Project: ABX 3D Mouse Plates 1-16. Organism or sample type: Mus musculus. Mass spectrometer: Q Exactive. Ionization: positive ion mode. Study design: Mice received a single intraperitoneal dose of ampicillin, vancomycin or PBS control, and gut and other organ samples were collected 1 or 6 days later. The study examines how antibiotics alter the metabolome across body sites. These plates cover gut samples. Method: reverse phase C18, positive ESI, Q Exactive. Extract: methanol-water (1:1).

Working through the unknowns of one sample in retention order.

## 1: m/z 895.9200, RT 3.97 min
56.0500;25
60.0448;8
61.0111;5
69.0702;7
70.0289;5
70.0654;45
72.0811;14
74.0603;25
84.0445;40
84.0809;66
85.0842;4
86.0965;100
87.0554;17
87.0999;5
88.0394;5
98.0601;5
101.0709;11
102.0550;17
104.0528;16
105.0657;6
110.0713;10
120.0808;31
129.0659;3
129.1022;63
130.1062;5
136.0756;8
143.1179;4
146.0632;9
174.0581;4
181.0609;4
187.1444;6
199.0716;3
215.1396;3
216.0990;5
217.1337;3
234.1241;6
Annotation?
Small ions: 136.0756 C8H10NO+, 129.1022 C6H13N2O+, 120.0808 C8H10N+, 110.0713 C5H8N3+, 105.0657 C3H9N2O2+, 102.0550 C4H8NO2+, 101.0709 C4H9N2O+, 98.0601 C5H8NO+, 88.0394 C3H6NO2+, 87.0554 C3H7N2O+, 86.0965 C5H12N+, 84.0809 C5H10N+, 84.0445 C4H6NO+, 74.0603 C3H8NO+, 72.0811 C4H10N+, 70.0654 C4H8N+, 69.0702 C5H9+, 60.0448 C2H6NO+, 56.0500 C3H6N+. No formula scored well. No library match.

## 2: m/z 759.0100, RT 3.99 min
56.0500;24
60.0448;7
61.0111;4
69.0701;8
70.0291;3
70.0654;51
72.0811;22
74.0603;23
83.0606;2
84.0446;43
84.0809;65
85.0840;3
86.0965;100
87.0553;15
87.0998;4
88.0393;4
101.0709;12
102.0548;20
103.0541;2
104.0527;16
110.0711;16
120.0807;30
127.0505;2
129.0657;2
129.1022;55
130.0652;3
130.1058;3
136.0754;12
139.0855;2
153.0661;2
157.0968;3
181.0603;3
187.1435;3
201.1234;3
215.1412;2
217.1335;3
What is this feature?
Small ions: 129.1022 C6H13N2O+, 120.0807 C8H10N+, 110.0711 C5H8N3+, 102.0548 C4H8NO2+, 101.0709 C4H9N2O+, 87.0553 C3H7N2O+, 86.0965 C5H12N+, 84.0809 C5H10N+, 84.0446 C4H6NO+, 74.0603 C3H8NO+, 72.0811 C4H10N+, 70.0654 C4H8N+, 69.0701 C5H9+, 60.0448 C2H6NO+, 56.0500 C3H6N+. No formula scored well. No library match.

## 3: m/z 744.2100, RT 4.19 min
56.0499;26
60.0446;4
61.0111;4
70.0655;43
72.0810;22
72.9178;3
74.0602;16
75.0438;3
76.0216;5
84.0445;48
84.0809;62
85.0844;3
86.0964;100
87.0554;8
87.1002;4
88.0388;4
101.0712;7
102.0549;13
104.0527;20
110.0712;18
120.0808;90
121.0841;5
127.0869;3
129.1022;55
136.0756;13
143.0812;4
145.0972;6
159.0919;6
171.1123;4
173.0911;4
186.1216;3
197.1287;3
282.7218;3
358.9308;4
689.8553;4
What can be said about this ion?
Small ions: 159.0919 C10H11N2+, 145.0972 C6H13N2O2+, 136.0756 C8H10NO+, 129.1022 C6H13N2O+, 120.0808 C8H10N+, 110.0712 C5H8N3+, 102.0549 C4H8NO2+, 101.0712 C4H9N2O+, 87.0554 C3H7N2O+, 86.0964 C5H12N+, 84.0809 C5H10N+, 84.0445 C4H6NO+, 74.0602 C3H8NO+, 72.0810 C4H10N+, 70.0655 C4H8N+, 56.0499 C3H6N+. Formula candidates: C30H38N3O19+ (score 0.12, explains 91%). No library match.

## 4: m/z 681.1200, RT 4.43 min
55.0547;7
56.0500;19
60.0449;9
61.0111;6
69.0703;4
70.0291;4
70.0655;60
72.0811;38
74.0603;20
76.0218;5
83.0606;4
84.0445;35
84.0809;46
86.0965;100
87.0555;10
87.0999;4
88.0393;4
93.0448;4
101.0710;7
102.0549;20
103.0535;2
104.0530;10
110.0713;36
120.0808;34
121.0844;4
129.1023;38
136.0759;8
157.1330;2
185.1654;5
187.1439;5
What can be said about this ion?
Small ions: 136.0759 C8H10NO+, 129.1023 C6H13N2O+, 120.0808 C8H10N+, 110.0713 C5H8N3+, 102.0549 C4H8NO2+, 101.0710 C4H9N2O+, 87.0555 C3H7N2O+, 86.0965 C5H12N+, 84.0809 C5H10N+, 84.0445 C4H6NO+, 74.0603 C3H8NO+, 72.0811 C4H10N+, 70.0655 C4H8N+, 60.0449 C2H6NO+, 56.0500 C3H6N+, 55.0547 C4H7+. No formula scored well. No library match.

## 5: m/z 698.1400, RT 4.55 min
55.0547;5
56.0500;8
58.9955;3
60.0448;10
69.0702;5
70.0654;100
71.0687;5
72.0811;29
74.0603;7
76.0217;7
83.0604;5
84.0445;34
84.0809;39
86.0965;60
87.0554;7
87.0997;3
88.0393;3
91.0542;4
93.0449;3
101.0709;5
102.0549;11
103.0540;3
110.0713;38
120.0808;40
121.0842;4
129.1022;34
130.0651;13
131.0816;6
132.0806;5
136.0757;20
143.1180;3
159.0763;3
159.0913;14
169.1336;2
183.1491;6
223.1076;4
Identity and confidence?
Small ions: 159.0913 C10H11N2+, 136.0757 C8H10NO+, 131.0816 C5H11N2O2+, 130.0651 C9H8N+, 129.1022 C6H13N2O+, 120.0808 C8H10N+, 110.0713 C5H8N3+, 102.0549 C4H8NO2+, 101.0709 C4H9N2O+, 87.0554 C3H7N2O+, 86.0965 C5H12N+, 84.0809 C5H10N+, 84.0445 C4H6NO+, 74.0603 C3H8NO+, 72.0811 C4H10N+, 70.0654 C4H8N+, 60.0448 C2H6NO+, 56.0500 C3H6N+, 55.0547 C4H7+. No formula scored well. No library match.

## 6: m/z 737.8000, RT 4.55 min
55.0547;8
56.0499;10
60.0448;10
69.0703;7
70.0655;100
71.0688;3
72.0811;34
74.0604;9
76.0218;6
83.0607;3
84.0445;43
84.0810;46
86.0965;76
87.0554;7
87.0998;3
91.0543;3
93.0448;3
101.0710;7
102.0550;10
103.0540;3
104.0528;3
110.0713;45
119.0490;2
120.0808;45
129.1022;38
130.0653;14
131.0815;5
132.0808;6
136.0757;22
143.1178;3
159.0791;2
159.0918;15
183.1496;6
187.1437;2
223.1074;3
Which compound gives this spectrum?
Small ions: 159.0918 C10H11N2+, 136.0757 C8H10NO+, 132.0808 C9H10N+, 131.0815 C5H11N2O2+, 130.0653 C9H8N+, 129.1022 C6H13N2O+, 120.0808 C8H10N+, 110.0713 C5H8N3+, 102.0550 C4H8NO2+, 101.0710 C4H9N2O+, 87.0554 C3H7N2O+, 86.0965 C5H12N+, 84.0810 C5H10N+, 84.0445 C4H6NO+, 74.0604 C3H8NO+, 72.0811 C4H10N+, 70.0655 C4H8N+, 69.0703 C5H9+, 60.0448 C2H6NO+, 56.0499 C3H6N+, 55.0547 C4H7+. No formula scored well. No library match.

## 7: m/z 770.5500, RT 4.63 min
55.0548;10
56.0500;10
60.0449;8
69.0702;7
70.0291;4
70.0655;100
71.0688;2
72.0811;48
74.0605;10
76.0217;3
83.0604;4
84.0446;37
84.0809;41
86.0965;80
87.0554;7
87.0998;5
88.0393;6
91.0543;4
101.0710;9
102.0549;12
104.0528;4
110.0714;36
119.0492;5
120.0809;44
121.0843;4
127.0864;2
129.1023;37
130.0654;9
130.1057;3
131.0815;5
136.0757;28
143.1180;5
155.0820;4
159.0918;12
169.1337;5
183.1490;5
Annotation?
Small ions: 159.0918 C10H11N2+, 136.0757 C8H10NO+, 130.0654 C9H8N+, 129.1023 C6H13N2O+, 120.0809 C8H10N+, 110.0714 C5H8N3+, 102.0549 C4H8NO2+, 101.0710 C4H9N2O+, 88.0393 C3H6NO2+, 87.0554 C3H7N2O+, 86.0965 C5H12N+, 84.0809 C5H10N+, 84.0446 C4H6NO+, 74.0605 C3H8NO+, 72.0811 C4H10N+, 70.0655 C4H8N+, 69.0702 C5H9+, 60.0449 C2H6NO+, 56.0500 C3H6N+, 55.0548 C4H7+. No formula scored well. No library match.

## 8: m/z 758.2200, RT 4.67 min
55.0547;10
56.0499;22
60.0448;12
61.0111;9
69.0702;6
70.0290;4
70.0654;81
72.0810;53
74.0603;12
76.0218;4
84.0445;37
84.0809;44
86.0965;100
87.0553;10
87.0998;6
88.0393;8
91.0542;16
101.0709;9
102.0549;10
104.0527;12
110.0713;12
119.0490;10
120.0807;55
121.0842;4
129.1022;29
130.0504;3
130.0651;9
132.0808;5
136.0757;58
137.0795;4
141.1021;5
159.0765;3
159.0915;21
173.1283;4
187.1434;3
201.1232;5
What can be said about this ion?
Small ions: 159.0915 C10H11N2+, 136.0757 C8H10NO+, 132.0808 C9H10N+, 130.0651 C9H8N+, 129.1022 C6H13N2O+, 120.0807 C8H10N+, 110.0713 C5H8N3+, 102.0549 C4H8NO2+, 101.0709 C4H9N2O+, 91.0542 C7H7+, 88.0393 C3H6NO2+, 87.0553 C3H7N2O+, 86.0965 C5H12N+, 84.0809 C5H10N+, 84.0445 C4H6NO+, 74.0603 C3H8NO+, 72.0810 C4H10N+, 70.0654 C4H8N+, 69.0702 C5H9+, 60.0448 C2H6NO+, 56.0499 C3H6N+, 55.0547 C4H7+. No formula scored well. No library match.

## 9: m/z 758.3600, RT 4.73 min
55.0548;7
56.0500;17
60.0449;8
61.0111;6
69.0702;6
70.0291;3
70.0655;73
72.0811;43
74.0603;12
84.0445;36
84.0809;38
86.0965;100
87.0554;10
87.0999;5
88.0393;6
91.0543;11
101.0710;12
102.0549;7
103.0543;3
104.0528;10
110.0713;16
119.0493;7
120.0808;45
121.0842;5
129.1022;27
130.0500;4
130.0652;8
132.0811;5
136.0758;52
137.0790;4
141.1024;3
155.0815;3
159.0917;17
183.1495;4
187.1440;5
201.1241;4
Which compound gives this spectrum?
Small ions: 159.0917 C10H11N2+, 136.0758 C8H10NO+, 132.0811 C9H10N+, 130.0652 C9H8N+, 129.1022 C6H13N2O+, 120.0808 C8H10N+, 110.0713 C5H8N3+, 102.0549 C4H8NO2+, 101.0710 C4H9N2O+, 91.0543 C7H7+, 88.0393 C3H6NO2+, 87.0554 C3H7N2O+, 86.0965 C5H12N+, 84.0809 C5H10N+, 84.0445 C4H6NO+, 74.0603 C3H8NO+, 72.0811 C4H10N+, 70.0655 C4H8N+, 69.0702 C5H9+, 60.0449 C2H6NO+, 56.0500 C3H6N+, 55.0548 C4H7+. No formula scored well. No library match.

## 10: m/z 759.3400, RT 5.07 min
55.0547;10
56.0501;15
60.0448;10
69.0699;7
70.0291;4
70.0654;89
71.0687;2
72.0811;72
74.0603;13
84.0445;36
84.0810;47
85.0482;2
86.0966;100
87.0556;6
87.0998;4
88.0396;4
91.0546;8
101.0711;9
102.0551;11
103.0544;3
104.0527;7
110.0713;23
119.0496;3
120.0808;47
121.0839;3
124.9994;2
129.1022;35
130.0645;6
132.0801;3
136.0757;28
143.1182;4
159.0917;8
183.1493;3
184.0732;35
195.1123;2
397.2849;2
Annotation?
Small ions: 159.0917 C10H11N2+, 136.0757 C8H10NO+, 130.0645 C9H8N+, 129.1022 C6H13N2O+, 120.0808 C8H10N+, 110.0713 C5H8N3+, 102.0551 C4H8NO2+, 101.0711 C4H9N2O+, 91.0546 C7H7+, 87.0556 C3H7N2O+, 86.0966 C5H12N+, 84.0810 C5H10N+, 84.0445 C4H6NO+, 74.0603 C3H8NO+, 72.0811 C4H10N+, 70.0654 C4H8N+, 69.0699 C5H9+, 60.0448 C2H6NO+, 56.0501 C3H6N+, 55.0547 C4H7+. Formula candidates: C32H51N6O15+ (score 0.10, explains 97%). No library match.

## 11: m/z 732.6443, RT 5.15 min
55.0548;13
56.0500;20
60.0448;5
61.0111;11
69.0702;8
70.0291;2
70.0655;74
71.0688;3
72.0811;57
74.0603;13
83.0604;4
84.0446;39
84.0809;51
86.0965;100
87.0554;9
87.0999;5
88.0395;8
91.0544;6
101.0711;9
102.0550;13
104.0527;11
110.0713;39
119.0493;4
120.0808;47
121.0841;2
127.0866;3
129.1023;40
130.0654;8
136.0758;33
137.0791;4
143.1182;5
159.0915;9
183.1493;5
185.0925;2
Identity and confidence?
Small ions: 159.0915 C10H11N2+, 136.0758 C8H10NO+, 130.0654 C9H8N+, 129.1023 C6H13N2O+, 120.0808 C8H10N+, 110.0713 C5H8N3+, 102.0550 C4H8NO2+, 101.0711 C4H9N2O+, 91.0544 C7H7+, 88.0395 C3H6NO2+, 87.0554 C3H7N2O+, 86.0965 C5H12N+, 84.0809 C5H10N+, 84.0446 C4H6NO+, 74.0603 C3H8NO+, 72.0811 C4H10N+, 70.0655 C4H8N+, 69.0702 C5H9+, 56.0500 C3H6N+, 55.0548 C4H7+. Formula candidates: C45H86N3O2S+ (score 0.49, explains 100%). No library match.

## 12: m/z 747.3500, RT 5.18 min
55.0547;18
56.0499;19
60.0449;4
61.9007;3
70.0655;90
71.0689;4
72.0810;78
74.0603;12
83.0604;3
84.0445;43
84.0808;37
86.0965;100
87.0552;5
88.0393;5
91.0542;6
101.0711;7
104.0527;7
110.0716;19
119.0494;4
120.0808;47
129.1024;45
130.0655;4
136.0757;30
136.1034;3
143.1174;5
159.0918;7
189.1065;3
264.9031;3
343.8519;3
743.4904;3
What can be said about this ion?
Small ions: 159.0918 C10H11N2+, 136.0757 C8H10NO+, 129.1024 C6H13N2O+, 120.0808 C8H10N+, 101.0711 C4H9N2O+, 91.0542 C7H7+, 87.0552 C3H7N2O+, 86.0965 C5H12N+, 84.0808 C5H10N+, 84.0445 C4H6NO+, 74.0603 C3H8NO+, 72.0810 C4H10N+, 70.0655 C4H8N+, 56.0499 C3H6N+, 55.0547 C4H7+. Formula candidates: C29H55N4O18+ (score 0.33, explains 97%). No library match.

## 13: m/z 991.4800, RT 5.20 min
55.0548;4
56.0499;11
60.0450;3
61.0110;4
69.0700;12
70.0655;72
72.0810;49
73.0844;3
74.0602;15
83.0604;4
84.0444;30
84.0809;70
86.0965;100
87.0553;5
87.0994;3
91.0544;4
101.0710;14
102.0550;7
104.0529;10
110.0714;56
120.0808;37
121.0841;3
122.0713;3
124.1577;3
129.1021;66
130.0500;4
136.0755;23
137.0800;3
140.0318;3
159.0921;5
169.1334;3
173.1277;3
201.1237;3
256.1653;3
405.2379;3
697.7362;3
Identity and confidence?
Small ions: 159.0921 C10H11N2+, 136.0755 C8H10NO+, 129.1021 C6H13N2O+, 120.0808 C8H10N+, 110.0714 C5H8N3+, 102.0550 C4H8NO2+, 101.0710 C4H9N2O+, 87.0553 C3H7N2O+, 86.0965 C5H12N+, 84.0809 C5H10N+, 84.0444 C4H6NO+, 74.0602 C3H8NO+, 72.0810 C4H10N+, 70.0655 C4H8N+, 69.0700 C5H9+, 56.0499 C3H6N+. No formula scored well. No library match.

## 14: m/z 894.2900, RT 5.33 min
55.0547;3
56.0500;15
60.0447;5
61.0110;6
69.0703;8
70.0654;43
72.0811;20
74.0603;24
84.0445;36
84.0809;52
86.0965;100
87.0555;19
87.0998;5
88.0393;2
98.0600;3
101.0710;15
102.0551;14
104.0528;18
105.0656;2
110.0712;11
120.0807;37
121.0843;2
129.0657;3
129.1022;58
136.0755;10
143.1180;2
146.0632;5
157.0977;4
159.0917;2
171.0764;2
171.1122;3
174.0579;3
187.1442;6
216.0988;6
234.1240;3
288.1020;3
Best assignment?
Small ions: 129.1022 C6H13N2O+, 120.0807 C8H10N+, 110.0712 C5H8N3+, 102.0551 C4H8NO2+, 101.0710 C4H9N2O+, 87.0555 C3H7N2O+, 86.0965 C5H12N+, 84.0809 C5H10N+, 84.0445 C4H6NO+, 74.0603 C3H8NO+, 72.0811 C4H10N+, 70.0654 C4H8N+, 69.0703 C5H9+, 60.0447 C2H6NO+, 56.0500 C3H6N+. No formula scored well. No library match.

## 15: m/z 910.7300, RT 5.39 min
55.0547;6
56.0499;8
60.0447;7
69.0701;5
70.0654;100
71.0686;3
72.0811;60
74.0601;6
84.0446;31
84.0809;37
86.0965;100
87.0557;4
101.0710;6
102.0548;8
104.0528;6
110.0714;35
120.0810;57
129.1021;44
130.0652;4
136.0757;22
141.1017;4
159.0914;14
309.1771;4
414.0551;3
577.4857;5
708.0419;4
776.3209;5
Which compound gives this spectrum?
Small ions: 159.0914 C10H11N2+, 136.0757 C8H10NO+, 129.1021 C6H13N2O+, 120.0810 C8H10N+, 110.0714 C5H8N3+, 102.0548 C4H8NO2+, 101.0710 C4H9N2O+, 86.0965 C5H12N+, 84.0809 C5H10N+, 84.0446 C4H6NO+, 74.0601 C3H8NO+, 72.0811 C4H10N+, 70.0654 C4H8N+, 69.0701 C5H9+, 60.0447 C2H6NO+, 56.0499 C3H6N+, 55.0547 C4H7+. No formula scored well. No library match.
